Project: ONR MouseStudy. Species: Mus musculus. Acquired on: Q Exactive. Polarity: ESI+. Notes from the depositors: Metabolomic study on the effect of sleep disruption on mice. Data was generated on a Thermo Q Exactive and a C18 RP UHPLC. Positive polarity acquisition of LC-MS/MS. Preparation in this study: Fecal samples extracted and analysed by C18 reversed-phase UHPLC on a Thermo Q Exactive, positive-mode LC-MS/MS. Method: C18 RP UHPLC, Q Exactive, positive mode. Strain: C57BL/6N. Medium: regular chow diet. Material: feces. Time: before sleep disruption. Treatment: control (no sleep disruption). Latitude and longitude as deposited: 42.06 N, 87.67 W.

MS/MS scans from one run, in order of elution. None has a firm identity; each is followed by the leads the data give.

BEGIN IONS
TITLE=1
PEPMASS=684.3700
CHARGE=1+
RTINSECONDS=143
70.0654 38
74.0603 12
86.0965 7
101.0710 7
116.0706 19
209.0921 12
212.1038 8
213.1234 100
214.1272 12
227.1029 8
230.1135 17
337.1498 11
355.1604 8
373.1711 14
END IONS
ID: By mass alone: 116.0706 C5H10NO2+, 101.0710 C4H9N2O+, 86.0965 C5H12N+, 74.0603 C3H8NO+, 70.0654 C4H8N+.

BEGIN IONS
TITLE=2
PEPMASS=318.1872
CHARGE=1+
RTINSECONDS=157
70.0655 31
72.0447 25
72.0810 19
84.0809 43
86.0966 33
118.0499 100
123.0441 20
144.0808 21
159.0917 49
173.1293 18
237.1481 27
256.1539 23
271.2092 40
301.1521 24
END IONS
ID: By mass alone: 144.0808 C10H10N+, 118.0499 C4H8NO3+, 86.0966 C5H12N+, 84.0809 C5H10N+, 72.0810 C4H10N+, 72.0447 C3H6NO+, 70.0655 C4H8N+.

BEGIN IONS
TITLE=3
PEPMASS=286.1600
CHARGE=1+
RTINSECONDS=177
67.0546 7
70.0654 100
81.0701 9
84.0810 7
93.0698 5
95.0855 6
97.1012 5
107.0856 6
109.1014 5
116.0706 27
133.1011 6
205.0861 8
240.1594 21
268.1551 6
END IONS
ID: By mass alone: 116.0706 C5H10NO2+, 109.1014 C8H13+, 107.0856 C8H11+, 97.1012 C7H13+, 95.0855 C7H11+, 93.0698 C7H9+, 84.0810 C5H10N+, 81.0701 C6H9+, 70.0654 C4H8N+, 67.0546 C5H7+.

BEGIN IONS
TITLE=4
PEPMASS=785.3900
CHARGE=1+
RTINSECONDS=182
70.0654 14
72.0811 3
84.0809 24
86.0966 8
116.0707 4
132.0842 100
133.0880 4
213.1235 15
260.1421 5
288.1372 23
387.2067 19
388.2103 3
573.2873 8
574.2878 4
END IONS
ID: By mass alone: 86.0966 C5H12N+, 84.0809 C5H10N+, 70.0654 C4H8N+.

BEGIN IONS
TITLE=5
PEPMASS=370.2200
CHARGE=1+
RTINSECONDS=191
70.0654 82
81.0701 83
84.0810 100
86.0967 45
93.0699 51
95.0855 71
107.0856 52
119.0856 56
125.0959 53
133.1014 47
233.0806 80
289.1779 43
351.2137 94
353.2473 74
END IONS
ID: By mass alone: 119.0856 C9H11+, 107.0856 C8H11+, 95.0855 C7H11+, 93.0699 C7H9+, 86.0967 C5H12N+, 84.0810 C5H10N+, 81.0701 C6H9+, 70.0654 C4H8N+.

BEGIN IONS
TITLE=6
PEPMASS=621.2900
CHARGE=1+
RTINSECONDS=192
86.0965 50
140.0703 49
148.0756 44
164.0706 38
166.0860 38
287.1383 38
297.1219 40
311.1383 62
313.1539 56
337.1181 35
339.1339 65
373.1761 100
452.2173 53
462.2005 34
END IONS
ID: Likely formula C33H40N4O8 ([M+H]+, ion C33H41N4O8+). Likely class: Tetrapyrroles and derivatives.
Peak assignments: 86.0965: C5H12N+ | 140.0703: C7H10NO2+ | 148.0756: C9H10NO+ | 164.0706: C9H10NO2+ | 166.0860: C9H12NO2+ | 287.1383: C16H19N2O3+ | 297.1219: C17H17N2O3+ | 311.1383: C18H19N2O3+ | 313.1539: C18H21N2O3+ | 337.1181: C19H17N2O4+ | 339.1339: C19H19N2O4+ | 373.1761: C20H25N2O5+ | 452.2173: C25H30N3O5+ (C8H11NO3 lost) | 462.2005: C26H28N3O5+ (C7H13NO3 lost)

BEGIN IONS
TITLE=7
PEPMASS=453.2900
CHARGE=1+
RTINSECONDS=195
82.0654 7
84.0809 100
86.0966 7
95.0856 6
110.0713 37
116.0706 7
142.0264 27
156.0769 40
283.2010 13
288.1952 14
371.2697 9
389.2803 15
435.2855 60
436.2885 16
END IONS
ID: By mass alone: 116.0706 C5H10NO2+, 95.0856 C7H11+, 86.0966 C5H12N+, 84.0809 C5H10N+, 82.0654 C5H8N+.

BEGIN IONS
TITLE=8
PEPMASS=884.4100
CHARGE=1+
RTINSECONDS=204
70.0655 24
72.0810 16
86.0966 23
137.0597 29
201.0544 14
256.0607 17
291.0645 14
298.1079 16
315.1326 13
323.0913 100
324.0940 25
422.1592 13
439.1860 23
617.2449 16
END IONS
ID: By mass alone: 86.0966 C5H12N+, 72.0810 C4H10N+, 70.0655 C4H8N+.
